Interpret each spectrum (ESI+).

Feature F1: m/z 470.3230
57.0706:3,
69.0704:5 "C5H9+",
74.0971:38 "C4H12N+",
96.0812:3,
114.0917:100 "C6H12NO+",
129.0911:5 "C7H13O2+",
146.1176:11 "C7H16NO2+",
227.1761:2,
241.1908:5,
242.1752:12 "C13H24NO3+",
259.2017:8 "C13H27N2O3+",
470.3184:4
Best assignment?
Best ion formula, uncertain: C24H44N3O6+. (p = 0.55). It comes off at 409 s.

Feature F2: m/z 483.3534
57.0344:8 "C3H5O+",
57.0708:5 "C4H9+",
59.0499:100 "C3H7O+",
74.0971:53,
75.0380:3,
75.1005:7,
95.0862:3,
117.0914:17 "C6H13O2+",
214.0337:3
Identity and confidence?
Likely PPG (8), CC(O)COC(C)COC(C)COC(C)COC(C)COC(C)COC(C)COC(C)CO or a close isomer (C24H50O9, [M+H]+). (p = 0.78). It comes off at 420 s.
Structure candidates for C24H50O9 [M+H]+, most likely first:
- PPG (8), CC(O)COC(C)COC(C)COC(C)COC(C)COC(C)COC(C)COC(C)CO (43%)
- CC(O)COC(C)COC(C)COC(C)COCC(C)OCC(C)OCC(C)OCC(C)O (6%)
- something else (51%)

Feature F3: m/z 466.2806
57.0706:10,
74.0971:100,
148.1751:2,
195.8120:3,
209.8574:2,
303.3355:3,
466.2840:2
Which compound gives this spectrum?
Ranked ion formulas (unconfirmed): C25H40NO7+ (score 0.39, explains 48%). Fragments with one fitting formula: 74.0971 C4H12N+. It comes off at 428 s.

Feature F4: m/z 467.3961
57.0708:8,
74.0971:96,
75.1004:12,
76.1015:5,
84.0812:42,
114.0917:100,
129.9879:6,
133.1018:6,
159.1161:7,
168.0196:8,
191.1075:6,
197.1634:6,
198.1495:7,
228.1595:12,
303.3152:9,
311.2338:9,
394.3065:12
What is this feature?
Ranked ion formulas (unconfirmed): C26H51N4O3+ (score 0.62, explains 66%). The first would be C26H50N4O3 as [M+H]+. Assuming C26H51N4O3+: main product ions: 311.2338 C17H31N2O3+, 228.1595 C12H22NO3+, 198.1495 C11H20NO2+, 191.1075 C12H15O2+, 133.1018 C10H13+, 114.0917 C6H12NO+, 84.0812 C5H10N+, 74.0971 C4H12N+, 57.0708 C4H9+. It comes off at 416 s.

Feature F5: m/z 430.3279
52.9457:4,
57.0705:12 "C4H9+",
74.0971:100 "C4H12N+",
114.0915:9 "C6H12NO+",
146.8130:4,
192.0994:4 "C6H14N3O4+",
244.1600:4,
255.1693:9,
276.0568:4,
291.9996:4,
292.1237:4,
303.3277:6,
373.0515:4,
411.6500:4
What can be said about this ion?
Best ion formula, uncertain: C22H44N3O5+. This ion alone may not settle the call. (p = 0.54). It comes off at 412 s.

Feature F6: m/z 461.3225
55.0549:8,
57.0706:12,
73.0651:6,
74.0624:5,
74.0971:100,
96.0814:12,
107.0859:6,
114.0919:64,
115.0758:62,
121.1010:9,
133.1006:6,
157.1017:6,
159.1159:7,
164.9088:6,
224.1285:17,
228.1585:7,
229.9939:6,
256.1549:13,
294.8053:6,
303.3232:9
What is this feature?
Ranked ion formulas (unconfirmed): C23H45N2O7+ (score 0.70, explains 64%). Assuming C23H45N2O7+: main product ions: 256.1549 C13H22NO4+, 224.1285 C12H18NO3+, 157.1017 C12H13+, 121.1010 C9H13+, 115.0758 C6H11O2+, 114.0919 C6H12NO+, 107.0859 C8H11+, 96.0814 C6H10N+, 74.0971 C4H12N+, 73.0651 C4H9O+, 57.0706 C4H9+, 55.0549 C4H7+. It comes off at 429 s.

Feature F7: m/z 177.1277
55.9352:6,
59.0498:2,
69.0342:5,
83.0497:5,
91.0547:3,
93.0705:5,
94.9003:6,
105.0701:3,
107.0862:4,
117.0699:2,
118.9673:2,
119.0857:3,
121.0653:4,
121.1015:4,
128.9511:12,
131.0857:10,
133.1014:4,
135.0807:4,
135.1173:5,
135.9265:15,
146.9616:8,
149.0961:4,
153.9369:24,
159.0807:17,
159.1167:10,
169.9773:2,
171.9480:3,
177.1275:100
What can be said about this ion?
C12H17O+; most likely C12H16O as [M+H]+. No structure assigned. It comes off at 426 s.

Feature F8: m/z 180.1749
55.0550:7 "C4H7+",
57.0709:6 "C4H9+",
67.0550:6 "C5H7+",
67.9806:5,
79.0552:8 "C6H7+",
80.9457:9,
81.0706:12 "C6H9+ (C6H13N lost)",
83.0862:9 "C6H11+ (C6H11N lost)",
84.0811:7 "C5H10N+ (C7H12 lost)",
92.9694:5,
93.0704:11 "C7H9+ (C5H13N lost)",
95.0860:9 "C7H11+ (C5H11N lost)",
96.0813:7 "C6H10N+ (C6H12 lost)",
107.0858:12 "C8H11+ (C4H11N lost)",
108.0809:6 "C7H10N+ (C5H12 lost)",
110.0968:7 "C7H12N+ (C5H10 lost)",
121.1012:9 "C9H13+ (C3H9N lost)",
124.1120:6 "C8H14N+ (C4H8 lost)",
139.9822:7,
156.9526:7,
157.9482:22,
162.0989:5,
163.1482:7 "C12H19+ (NH3 lost)",
180.1748:100 "precursor"
Annotation?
Composition C12H22N+; not identified further. May be an in-source fragment. (p = 1.00). It comes off at 406 s.

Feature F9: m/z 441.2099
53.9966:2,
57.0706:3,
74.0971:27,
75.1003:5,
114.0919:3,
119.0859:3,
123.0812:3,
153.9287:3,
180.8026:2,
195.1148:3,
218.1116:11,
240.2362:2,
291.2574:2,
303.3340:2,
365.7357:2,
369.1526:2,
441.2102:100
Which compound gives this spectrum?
Composition C20H34NaO9+; not identified further. This ion alone may not settle the call. It comes off at 407 s.

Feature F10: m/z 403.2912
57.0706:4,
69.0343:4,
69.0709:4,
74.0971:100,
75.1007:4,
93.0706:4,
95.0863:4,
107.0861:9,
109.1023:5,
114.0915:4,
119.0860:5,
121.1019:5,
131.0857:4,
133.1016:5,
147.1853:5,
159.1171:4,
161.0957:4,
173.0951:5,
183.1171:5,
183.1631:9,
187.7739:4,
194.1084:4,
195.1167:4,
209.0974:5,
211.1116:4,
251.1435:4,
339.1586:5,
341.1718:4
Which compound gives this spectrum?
Fragments with one fitting formula: 119.0860 C9H11+, 107.0861 C8H11+, 74.0971 C4H12N+. It comes off at 423 s.

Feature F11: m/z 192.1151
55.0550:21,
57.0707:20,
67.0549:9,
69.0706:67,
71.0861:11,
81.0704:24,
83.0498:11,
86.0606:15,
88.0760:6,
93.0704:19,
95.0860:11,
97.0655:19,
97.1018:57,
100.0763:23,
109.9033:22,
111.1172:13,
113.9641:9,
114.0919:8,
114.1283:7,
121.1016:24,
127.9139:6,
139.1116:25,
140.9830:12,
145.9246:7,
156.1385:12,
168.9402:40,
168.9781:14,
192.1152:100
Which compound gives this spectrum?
Precursor loses HCl to 156.1385. Fragments with one fitting formula: 156.1385 C9H18NO+, 121.1016 C9H13+, 114.1283 C7H16N+, 114.0919 C6H12NO+, 111.1172 C8H15+, 100.0763 C5H10NO+, 97.1018 C7H13+, 97.0655 C6H9O+, 95.0860 C7H11+, 93.0704 C7H9+, 88.0760 C4H10NO+, 86.0606 C4H8NO+, 83.0498 C5H7O+, 81.0704 C6H9+, 71.0861 C5H11+, 69.0706 C5H9+, 67.0549 C5H7+. It comes off at 414 s.

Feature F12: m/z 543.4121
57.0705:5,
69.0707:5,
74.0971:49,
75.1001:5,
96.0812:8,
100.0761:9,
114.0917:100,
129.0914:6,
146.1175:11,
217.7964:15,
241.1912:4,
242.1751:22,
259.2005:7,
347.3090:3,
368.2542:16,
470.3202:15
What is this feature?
Ranked ion formulas (unconfirmed): C28H55N4O6+ (score 0.11, explains 59%). Fragments with one fitting formula: 129.0914 C7H13O2+, 114.0917 C6H12NO+, 100.0761 C5H10NO+, 96.0812 C6H10N+, 74.0971 C4H12N+, 57.0705 C4H9+. It comes off at 408 s.

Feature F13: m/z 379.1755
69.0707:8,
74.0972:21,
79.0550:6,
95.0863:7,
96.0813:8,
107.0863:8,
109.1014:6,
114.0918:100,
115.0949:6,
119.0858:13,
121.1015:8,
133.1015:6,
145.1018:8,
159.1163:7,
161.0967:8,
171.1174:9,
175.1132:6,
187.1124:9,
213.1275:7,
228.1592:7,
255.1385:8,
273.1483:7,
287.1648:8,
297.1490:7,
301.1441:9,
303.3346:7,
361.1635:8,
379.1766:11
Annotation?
Best ion formula, uncertain: C20H27O7+. Some main peaks are unassigned, so the spectrum may be mixed. It comes off at 407 s.

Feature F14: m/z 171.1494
55.0550:12 "C4H7+",
69.0706:13 "C5H9+",
71.9301:2,
72.0451:91 "C3H6NO+ (C6H13N lost)",
81.0704:4 "C6H9+ (C3H10N2O lost)",
83.0862:25 "C6H11+ (C3H8N2O lost)",
89.0715:100 "C3H9N2O+ (C6H10 lost)",
89.9404:9,
93.0704:3,
95.0861:2,
97.1016:4,
100.1124:5 "C6H14N+ (C3H5NO lost)",
107.9506:6,
111.1169:3,
121.1016:4,
125.9613:6,
128.0621:3,
130.9665:10,
139.1120:6,
143.0861:8,
148.0185:3,
148.9772:32,
156.0939:15,
171.1494:84 "precursor"
Identity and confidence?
[M+H]+ of C9H18N2O; best candidate, uncertain: 3-Cyclohexyl-1,1-dimethylurea, CN(C)C(=O)NC1CCCCC1. (p = 0.54). It comes off at 406 s.
Structure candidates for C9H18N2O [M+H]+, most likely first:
- 3-Cyclohexyl-1,1-dimethylurea, CN(C)C(=O)NC1CCCCC1 (54%)
- something else (46%)

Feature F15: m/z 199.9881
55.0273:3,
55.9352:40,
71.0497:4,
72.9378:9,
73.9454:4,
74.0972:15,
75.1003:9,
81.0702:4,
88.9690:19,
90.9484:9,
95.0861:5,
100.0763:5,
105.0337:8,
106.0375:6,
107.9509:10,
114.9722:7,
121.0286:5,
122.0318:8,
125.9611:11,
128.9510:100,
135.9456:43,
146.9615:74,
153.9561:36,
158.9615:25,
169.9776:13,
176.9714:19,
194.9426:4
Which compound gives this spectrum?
Reads as inorganic or metal-containing ion. (p = 0.80). It comes off at 418 s.

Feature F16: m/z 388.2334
55.0550:12 "C4H7+",
57.0707:3,
69.0704:7 "C5H9+",
73.0656:11 "C4H9O+",
74.0971:19 "C4H12N+",
83.0497:5 "C5H7O+",
96.0813:23 "C6H10N+",
97.0654:2,
111.0444:5 "C6H7O2+",
114.0918:100 "C6H12NO+",
115.0758:71 "C6H11O2+",
129.0912:8 "C7H13O2+",
146.1178:3,
178.1231:5 "C11H16NO+",
180.1388:3,
206.1177:16 "C12H16NO2+",
224.1285:14 "C12H18NO3+",
228.1595:13 "C12H22NO3+",
256.1549:6 "C13H22NO4+"
Which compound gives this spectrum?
C19H34NO7+; most likely C19H33NO7 as [M+H]+. No structure assigned. (p = 0.88). It comes off at 428 s.

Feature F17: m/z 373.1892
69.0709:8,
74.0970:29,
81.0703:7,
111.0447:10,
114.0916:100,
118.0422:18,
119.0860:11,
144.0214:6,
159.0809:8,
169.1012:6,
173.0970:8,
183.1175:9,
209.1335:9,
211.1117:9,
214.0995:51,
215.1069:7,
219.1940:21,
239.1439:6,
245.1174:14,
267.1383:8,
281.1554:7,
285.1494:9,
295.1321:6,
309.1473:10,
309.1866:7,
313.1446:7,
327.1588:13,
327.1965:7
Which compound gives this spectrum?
Fragments with one fitting formula: 119.0860 C9H11+, 114.0916 C6H12NO+, 111.0447 C6H7O2+, 81.0703 C6H9+, 74.0970 C4H12N+. It comes off at 413 s.

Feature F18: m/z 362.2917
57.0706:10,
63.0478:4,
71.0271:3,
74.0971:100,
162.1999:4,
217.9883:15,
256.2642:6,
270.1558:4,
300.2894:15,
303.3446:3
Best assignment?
Fragments with one fitting formula: 74.0971 C4H12N+, 57.0706 C4H9+. It comes off at 424 s.

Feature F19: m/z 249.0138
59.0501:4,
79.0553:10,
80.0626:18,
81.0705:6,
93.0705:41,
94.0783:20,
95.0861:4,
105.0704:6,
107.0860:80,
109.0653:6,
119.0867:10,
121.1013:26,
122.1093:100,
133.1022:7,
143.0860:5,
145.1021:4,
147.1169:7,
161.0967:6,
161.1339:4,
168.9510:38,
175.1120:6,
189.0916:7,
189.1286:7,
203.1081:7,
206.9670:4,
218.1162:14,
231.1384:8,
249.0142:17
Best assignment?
Unassigned. It comes off at 427 s.

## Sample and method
Source given for the study: environmental samples
Instrument: Q Exactive HF
Study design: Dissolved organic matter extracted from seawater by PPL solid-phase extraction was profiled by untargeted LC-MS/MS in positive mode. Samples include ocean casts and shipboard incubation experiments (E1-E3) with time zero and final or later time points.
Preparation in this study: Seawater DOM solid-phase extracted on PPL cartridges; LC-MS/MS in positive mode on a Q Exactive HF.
Method: LC-MS/MS positive mode, Q Exactive HF
Material: seawater dissolved organic matter
Extract: PPL solid-phase extraction
Setting: incubation experiment E2
Title: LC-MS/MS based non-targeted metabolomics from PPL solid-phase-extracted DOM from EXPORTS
